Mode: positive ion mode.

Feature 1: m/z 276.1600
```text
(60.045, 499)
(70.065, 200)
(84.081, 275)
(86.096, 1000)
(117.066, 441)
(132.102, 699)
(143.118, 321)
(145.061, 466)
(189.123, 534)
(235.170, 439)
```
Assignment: Fragments with one fitting formula: 86.096 C5H12N+, 84.081 C5H10N+, 70.065 C4H8N+, 60.045 C2H6NO+. Possible markers: 86.096 (leucine or isoleucine immonium), 84.081 (lysine or pipecolate immonium), 70.065 (proline immonium). It comes off at 53 s.

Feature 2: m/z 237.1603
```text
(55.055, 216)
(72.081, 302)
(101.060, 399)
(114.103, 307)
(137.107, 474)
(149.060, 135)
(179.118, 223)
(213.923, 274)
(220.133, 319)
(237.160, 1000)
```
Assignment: C13H21N2O2+; most likely C13H20N2O2 as [M+H]+. No structure assigned. (p = 0.73). It comes off at 59 s.
Peak formulas, by exact mass: 237.160 precursor; 220.133 C13H18NO2+ (NH3 lost); 179.118 C10H15N2O+ (C3H6O lost); 149.060 C9H9O2+ (C4H12N2 lost); 137.107 C8H13N2+; 101.060 C5H9O2+; 72.081 C4H10N+; 55.055 C4H7+

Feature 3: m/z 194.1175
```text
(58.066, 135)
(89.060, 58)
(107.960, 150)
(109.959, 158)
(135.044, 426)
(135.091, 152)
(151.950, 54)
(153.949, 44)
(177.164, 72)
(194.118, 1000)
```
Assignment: C11H16NO2+; most likely C11H15NO2 as [M+H]+. No structure assigned. It comes off at 52 s.

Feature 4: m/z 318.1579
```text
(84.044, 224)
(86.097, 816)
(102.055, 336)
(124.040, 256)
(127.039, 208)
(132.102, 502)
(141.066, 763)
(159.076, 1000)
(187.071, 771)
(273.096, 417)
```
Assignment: Fragments with one fitting formula: 102.055 C4H8NO2+, 86.097 C5H12N+, 84.044 C4H6NO+. Possible markers: 86.097 (leucine or isoleucine immonium), 84.044 (glutamate or glutamine fragment). It comes off at 50 s.

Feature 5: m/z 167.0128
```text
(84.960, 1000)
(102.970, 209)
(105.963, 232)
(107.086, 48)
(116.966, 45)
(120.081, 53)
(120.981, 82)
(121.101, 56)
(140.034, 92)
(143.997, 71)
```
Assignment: Likely inorganic or metal-containing ion. (p = 0.80). It comes off at 63 s.

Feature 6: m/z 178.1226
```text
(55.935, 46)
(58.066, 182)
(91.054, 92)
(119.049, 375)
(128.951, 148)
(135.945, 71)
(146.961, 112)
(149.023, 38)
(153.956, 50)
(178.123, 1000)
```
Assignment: [M]+ of C11H16NO; best candidate, uncertain: trimethyl(phenacyl)azanium, C[N+](C)(C)CC(=O)c1ccccc1. (p = 0.61). It comes off at 60 s.
Peak formulas, by exact mass: 178.123 precursor; 119.049 C8H7O+ (C3H9N lost); 91.054 C7H7+ (C4H9NO lost); 58.066 C3H8N+
Candidates for C11H16NO [M]+, with the chance of each: trimethyl(phenacyl)azanium, C[N+](C)(C)CC(=O)c1ccccc1 (61%); other (39%)

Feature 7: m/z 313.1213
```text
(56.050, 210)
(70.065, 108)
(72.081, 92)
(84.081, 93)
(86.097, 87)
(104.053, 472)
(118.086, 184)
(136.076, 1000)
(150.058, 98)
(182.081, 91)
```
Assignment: Tentatively Methionyl-tyrosine, CSCCC(N)C(=O)NC(Cc1ccc(O)cc1)C(=O)O or a related isomer (C14H20N2O4S, [M+H]+). Likely class: Carboxylic acids and derivatives. (p = 0.59). It comes off at 63 s.
Peak formulas, by exact mass: 182.081 C9H12NO3+; 150.058 C5H12NO2S+; 136.076 C8H10NO+; 118.086 C5H12NO2+; 104.053 C4H10NS+; 86.097 C5H12N+; 84.081 C5H10N+; 72.081 C4H10N+; 70.065 C4H8N+; 56.050 C3H6N+
Candidates for C14H20N2O4S [M+H]+, with the chance of each: Methionyl-tyrosine, CSCCC(N)C(=O)NC(Cc1ccc(O)cc1)C(=O)O (59%); other (41%)

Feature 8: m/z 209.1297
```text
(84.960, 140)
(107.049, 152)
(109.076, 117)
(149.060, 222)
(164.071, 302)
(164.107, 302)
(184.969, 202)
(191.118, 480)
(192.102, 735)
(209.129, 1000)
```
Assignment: Tentative composition C11H17N2O2+. A better scan would help confirm this. (p = 0.80). It comes off at 63 s.
Peak formulas, by exact mass: 209.129 precursor; 192.102 C11H14NO2+ (NH3 lost); 191.118 C11H15N2O+ (H2O lost); 164.107 C10H14NO+ (CH3NO lost); 164.071 C9H10NO2+ (C2H7N lost); 149.060 C9H9O2+ (C2H8N2 lost); 109.076 C6H9N2+; 107.049 C7H7O+

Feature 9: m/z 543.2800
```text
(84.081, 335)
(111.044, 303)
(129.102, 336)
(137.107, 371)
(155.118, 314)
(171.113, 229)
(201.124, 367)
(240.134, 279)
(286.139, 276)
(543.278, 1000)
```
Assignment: Fragments with one fitting formula: 137.107 C8H13N2+, 84.081 C5H10N+. Possible markers: 84.081 (lysine or pipecolate immonium). It comes off at 64 s.

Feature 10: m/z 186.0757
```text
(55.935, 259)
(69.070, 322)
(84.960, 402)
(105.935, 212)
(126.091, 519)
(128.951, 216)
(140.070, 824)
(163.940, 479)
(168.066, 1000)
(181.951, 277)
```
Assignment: C8H12NO4+; most likely C8H11NO4 as [M+H]+. No structure assigned. Some main peaks are unassigned, so the spectrum may be mixed. It comes off at 51 s.

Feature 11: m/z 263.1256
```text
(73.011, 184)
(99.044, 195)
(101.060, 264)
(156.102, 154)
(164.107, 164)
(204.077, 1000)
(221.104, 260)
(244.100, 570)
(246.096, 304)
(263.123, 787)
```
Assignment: No annotation. It comes off at 55 s.

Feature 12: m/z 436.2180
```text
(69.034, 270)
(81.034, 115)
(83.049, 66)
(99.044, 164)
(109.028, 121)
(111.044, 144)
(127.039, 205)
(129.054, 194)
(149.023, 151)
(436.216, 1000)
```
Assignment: Tentative composition C19H34NO10+. (p = 0.53). It comes off at 57 s.
Peak formulas, by exact mass: 436.216 precursor; 149.023 C8H5O3+; 129.054 C6H9O3+; 127.039 C6H7O3+; 111.044 C6H7O2+; 109.028 C6H5O2+; 99.044 C5H7O2+; 83.049 C5H7O+; 81.034 C5H5O+; 69.034 C4H5O+

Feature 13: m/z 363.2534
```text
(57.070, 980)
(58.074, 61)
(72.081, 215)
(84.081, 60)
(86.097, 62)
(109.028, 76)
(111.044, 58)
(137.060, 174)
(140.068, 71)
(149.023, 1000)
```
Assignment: Tentatively Diisoheptyl phthalate, CC(C)CCCCOC(=O)c1ccccc1C(=O)OCCCCC(C)C or a related isomer (C22H34O4, [M+H]+). Likely class: Benzene and substituted derivatives. (p = 0.50). It comes off at 58 s.
Peak formulas, by exact mass: 149.023 C8H5O3+; 137.060 C8H9O2+; 111.044 C6H7O2+; 109.028 C6H5O2+; 57.070 C4H9+
Candidates for C22H34O4 [M+H]+, with the chance of each: Diheptyl phthalate, CCCCCCCOC(=O)c1ccccc1C(=O)OCCCCCCC (30%); Diisoheptyl phthalate, CC(C)CCCCOC(=O)c1ccccc1C(=O)OCCCCC(C)C (28%); other (42%)

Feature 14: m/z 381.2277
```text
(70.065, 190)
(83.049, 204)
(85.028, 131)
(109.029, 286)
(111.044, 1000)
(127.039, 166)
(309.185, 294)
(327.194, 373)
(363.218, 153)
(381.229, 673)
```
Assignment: Losses from the precursor: H2O to 363.218. Fragments with one fitting formula: 85.028 C4H5O2+, 70.065 C4H8N+. Possible markers: 70.065 (proline immonium). It comes off at 59 s.

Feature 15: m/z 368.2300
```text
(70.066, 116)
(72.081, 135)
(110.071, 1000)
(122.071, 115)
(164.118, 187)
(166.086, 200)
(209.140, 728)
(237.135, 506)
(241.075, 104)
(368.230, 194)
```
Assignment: C17H30N5O4+; most likely C17H29N5O4 as [M+H]+. No structure assigned. (p = 0.95). It comes off at 61 s.
Peak formulas, by exact mass: 368.230 precursor; 237.135 C11H17N4O2+; 209.140 C10H17N4O+; 166.086 C9H12NO2+; 164.118 C9H14N3+; 122.071 C6H8N3+; 110.071 C5H8N3+; 72.081 C4H10N+; 70.066 C4H8N+
Candidates for C17H29N5O4 [M+H]+, with the chance of each: CC(C)CC(NC(=O)C(NC(=O)C(N)Cc1cnc[nH]1)C(C)C)C(=O)O (6%); CCC(C)C(NC(=O)C(NC(=O)C(N)Cc1cnc[nH]1)C(C)C)C(=O)O (5%); other (89%)

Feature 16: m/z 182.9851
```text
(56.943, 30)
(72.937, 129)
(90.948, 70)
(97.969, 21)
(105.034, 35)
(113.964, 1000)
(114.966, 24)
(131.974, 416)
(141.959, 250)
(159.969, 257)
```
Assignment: Likely inorganic or metal-containing ion. (p = 0.80). It comes off at 58 s.

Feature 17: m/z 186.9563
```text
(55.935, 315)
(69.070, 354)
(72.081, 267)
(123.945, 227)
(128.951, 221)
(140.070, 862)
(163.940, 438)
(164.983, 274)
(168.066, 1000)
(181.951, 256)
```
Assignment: Likely inorganic or metal-containing ion. (p = 0.80). It comes off at 50 s.

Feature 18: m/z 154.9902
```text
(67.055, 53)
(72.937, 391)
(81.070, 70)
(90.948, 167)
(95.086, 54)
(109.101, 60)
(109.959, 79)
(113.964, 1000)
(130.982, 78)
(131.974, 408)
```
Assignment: Likely inorganic or metal-containing ion. (p = 0.80). It comes off at 57 s.

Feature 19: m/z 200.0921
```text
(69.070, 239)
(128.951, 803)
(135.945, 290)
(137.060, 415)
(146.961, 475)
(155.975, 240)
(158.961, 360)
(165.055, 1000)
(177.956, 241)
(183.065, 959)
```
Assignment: Composition C9H14NO4+; not identified further. It comes off at 56 s.

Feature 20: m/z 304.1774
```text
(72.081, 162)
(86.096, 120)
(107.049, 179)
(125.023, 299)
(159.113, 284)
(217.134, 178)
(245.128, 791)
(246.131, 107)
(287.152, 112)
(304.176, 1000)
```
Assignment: Tentative composition C15H22N5O2+. (p = 0.68). It comes off at 61 s.
Peak formulas, by exact mass: 304.176 precursor; 287.152 C15H19N4O2+ (NH3 lost); 245.128 C14H17N2O2+ (CH5N3 lost); 217.134 C13H17N2O+ (C2H5N3O lost); 159.113 C7H15N2O2+; 107.049 C7H7O+; 86.096 C5H12N+; 72.081 C4H10N+
Candidates for C15H21N5O2 [M+H]+, with the chance of each: N=C(N)NCCCC1NC(=O)C(Cc2ccccc2)NC1=O (35%); other (65%)

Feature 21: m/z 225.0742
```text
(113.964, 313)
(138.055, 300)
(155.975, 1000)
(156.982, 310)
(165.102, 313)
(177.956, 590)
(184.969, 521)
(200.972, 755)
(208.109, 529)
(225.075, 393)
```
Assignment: No confident match or formula. It comes off at 55 s.

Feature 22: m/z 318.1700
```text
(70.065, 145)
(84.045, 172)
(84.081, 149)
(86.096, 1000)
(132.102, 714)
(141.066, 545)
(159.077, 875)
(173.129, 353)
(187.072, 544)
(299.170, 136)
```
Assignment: Fragments with one fitting formula: 86.096 C5H12N+, 84.081 C5H10N+, 84.045 C4H6NO+, 70.065 C4H8N+. Possible markers: 86.096 (leucine or isoleucine immonium), 84.045 (glutamate or glutamine fragment). It comes off at 64 s.

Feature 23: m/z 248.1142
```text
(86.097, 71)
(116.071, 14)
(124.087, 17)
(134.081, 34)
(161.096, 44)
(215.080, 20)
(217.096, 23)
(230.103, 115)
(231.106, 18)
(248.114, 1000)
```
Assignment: Tentative composition C10H18NO6+. This ion alone may not settle the call. (p = 0.52). It comes off at 64 s.
Peak formulas, by exact mass: 248.114 precursor; 230.103 C10H16NO5+ (H2O lost); 134.081 C5H12NO3+; 116.071 C5H10NO2+; 86.097 C5H12N+

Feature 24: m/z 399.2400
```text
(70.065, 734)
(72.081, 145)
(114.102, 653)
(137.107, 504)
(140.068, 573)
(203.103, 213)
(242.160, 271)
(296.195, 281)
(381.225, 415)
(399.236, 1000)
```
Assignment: Fragments with one fitting formula: 137.107 C8H13N2+, 72.081 C4H10N+, 70.065 C4H8N+. Possible markers: 70.065 (proline immonium). It comes off at 49 s.

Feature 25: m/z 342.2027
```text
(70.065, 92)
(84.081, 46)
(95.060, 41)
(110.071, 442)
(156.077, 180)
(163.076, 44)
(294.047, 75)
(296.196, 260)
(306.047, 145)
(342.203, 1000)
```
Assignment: Tentative composition C16H28N3O5+. A better scan would help confirm this. (p = 0.68). It comes off at 59 s.
Peak formulas, by exact mass: 342.203 precursor; 296.196 C15H26N3O3+ (CH2O2 lost); 163.076 C10H11O2+; 156.077 C6H10N3O2+; 110.071 C5H8N3+; 95.060 C5H7N2+; 84.081 C5H10N+; 70.065 C4H8N+
Candidates for C16H27N3O5 [M+H]+, with the chance of each: O=C(CC(O)CCCCCCCO)NC(Cc1cnc[nH]1)C(=O)O (in silico) (11%); other (89%)

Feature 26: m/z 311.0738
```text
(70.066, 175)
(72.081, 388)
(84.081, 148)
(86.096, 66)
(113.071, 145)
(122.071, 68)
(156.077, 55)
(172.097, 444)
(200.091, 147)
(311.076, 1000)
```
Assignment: Fragments with one fitting formula: 113.071 C5H9N2O+, 86.096 C5H12N+, 84.081 C5H10N+, 72.081 C4H10N+, 70.066 C4H8N+. Possible markers: 84.081 (lysine or pipecolate immonium), 70.066 (proline immonium). It comes off at 53 s.

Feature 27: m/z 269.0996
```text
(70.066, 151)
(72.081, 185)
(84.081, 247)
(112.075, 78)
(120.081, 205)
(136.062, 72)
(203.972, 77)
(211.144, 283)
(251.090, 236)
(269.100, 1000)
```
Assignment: Losses from the precursor: H2O to 251.090. Fragments with one fitting formula: 120.081 C8H10N+, 84.081 C5H10N+, 72.081 C4H10N+, 70.066 C4H8N+. Possible markers: 120.081 (phenylalanine immonium), 84.081 (lysine or pipecolate immonium), 70.066 (proline immonium). It comes off at 64 s.

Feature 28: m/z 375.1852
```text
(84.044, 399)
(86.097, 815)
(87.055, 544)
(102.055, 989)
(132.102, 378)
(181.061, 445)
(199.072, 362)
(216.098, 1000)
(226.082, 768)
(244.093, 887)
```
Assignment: Tentatively Asn-Glu-Ile, CCC(C)C(NC(=O)C(CCC(=O)O)NC(=O)C(N)CC(N)=O)C(=O)O or a related isomer (C15H26N4O7, [M+H]+). (p = 0.52). It comes off at 62 s.
Peak formulas, by exact mass: 244.093 C9H14N3O5+; 226.082 C9H12N3O4+; 216.098 C8H14N3O4+; 199.072 C8H11N2O4+; 181.061 C8H9N2O3+; 132.102 C6H14NO2+; 102.055 C4H8NO2+; 87.055 C3H7N2O+; 86.097 C5H12N+; 84.044 C4H6NO+
Candidates for C15H26N4O7 [M+H]+, with the chance of each: Asn-Glu-Ile, CCC(C)C(NC(=O)C(CCC(=O)O)NC(=O)C(N)CC(N)=O)C(=O)O (34%); Asn-Glu-Leu, CC(C)CC(NC(=O)C(CCC(=O)O)NC(=O)C(N)CC(N)=O)C(=O)O (3%); other (63%)

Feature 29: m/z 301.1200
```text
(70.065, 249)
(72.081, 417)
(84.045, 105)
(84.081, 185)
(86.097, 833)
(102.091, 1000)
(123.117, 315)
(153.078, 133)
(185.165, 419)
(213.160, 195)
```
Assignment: Tentative formulas, best first: C13H21N2O4S+ 0.54. Top candidate: [M+H]+ of C13H20N2O4S. Assuming C13H21N2O4S+: peaks explained: 213.160 C11H21N2O2+, 185.165 C10H21N2O+, 123.117 C9H15+, 102.091 C5H12NO+, 86.097 C5H12N+, 84.081 C5H10N+, 84.045 C4H6NO+, 72.081 C4H10N+, 70.065 C4H8N+. It comes off at 58 s.

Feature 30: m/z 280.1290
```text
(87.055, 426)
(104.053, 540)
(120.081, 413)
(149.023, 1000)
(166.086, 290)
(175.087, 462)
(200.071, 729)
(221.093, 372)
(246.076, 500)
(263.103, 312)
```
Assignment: Likely asparaginyl-phenylalanine, NC(=O)CC(N)C(=O)NC(Cc1ccccc1)C(=O)O or a close isomer (C13H17N3O4, [M+H]+). (p = 0.83). It comes off at 58 s.
Peak formulas, by exact mass: 263.103 C13H15N2O4+ (NH3 lost); 221.093 C11H13N2O3+ (C2H5NO lost); 200.071 C12H10NO2+ (CH8N2O2 lost); 175.087 C10H11N2O+; 166.086 C9H12NO2+; 149.023 C8H5O3+; 120.081 C8H10N+; 87.055 C3H7N2O+
Candidates for C13H17N3O4 [M+H]+, with the chance of each: asparaginyl-phenylalanine, NC(=O)CC(N)C(=O)NC(Cc1ccccc1)C(=O)O (83%); other (17%)

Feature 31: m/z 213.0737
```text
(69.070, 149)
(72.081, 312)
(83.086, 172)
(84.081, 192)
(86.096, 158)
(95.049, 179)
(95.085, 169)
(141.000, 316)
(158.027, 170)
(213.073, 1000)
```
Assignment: Fragments with one fitting formula: 95.085 C7H11+, 83.086 C6H11+, 69.070 C5H9+. It comes off at 50 s.

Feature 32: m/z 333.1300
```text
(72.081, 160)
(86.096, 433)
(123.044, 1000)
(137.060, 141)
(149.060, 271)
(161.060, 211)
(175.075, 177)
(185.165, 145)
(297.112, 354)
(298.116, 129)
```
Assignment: Fragments with one fitting formula: 86.096 C5H12N+, 72.081 C4H10N+. It comes off at 55 s.

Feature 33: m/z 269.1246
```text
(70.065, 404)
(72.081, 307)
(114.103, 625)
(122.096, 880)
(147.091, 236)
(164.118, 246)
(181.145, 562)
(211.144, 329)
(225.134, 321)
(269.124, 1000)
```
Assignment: Losses from the precursor: CO2 to 225.134. Fragments with one fitting formula: 122.096 C8H12N+, 72.081 C4H10N+, 70.065 C4H8N+. Possible markers: 70.065 (proline immonium). Tentative formulas, best first: C11H17N4O4+ 0.14. It comes off at 54 s.

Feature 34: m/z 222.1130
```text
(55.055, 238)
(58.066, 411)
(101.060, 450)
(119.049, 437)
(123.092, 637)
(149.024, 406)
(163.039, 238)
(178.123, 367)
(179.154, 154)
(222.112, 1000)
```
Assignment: C12H16NO3+; most likely C12H15NO3 as [M+H]+. No structure assigned. (p = 0.83). It comes off at 51 s.
Peak formulas, by exact mass: 222.112 precursor; 178.123 C11H16NO+ (CO2 lost); 163.039 C9H7O3+ (C3H9N lost); 149.024 C8H5O3+ (C4H11N lost); 119.049 C8H7O+; 101.060 C5H9O2+; 58.066 C3H8N+; 55.055 C4H7+

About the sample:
Organism or sample type: Rattus norvegicus
MS platform: Q Exactive
Preparation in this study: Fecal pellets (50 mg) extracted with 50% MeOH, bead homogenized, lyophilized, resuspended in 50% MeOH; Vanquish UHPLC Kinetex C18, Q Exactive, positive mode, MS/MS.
Material: feces
Study: ONR RatStudy
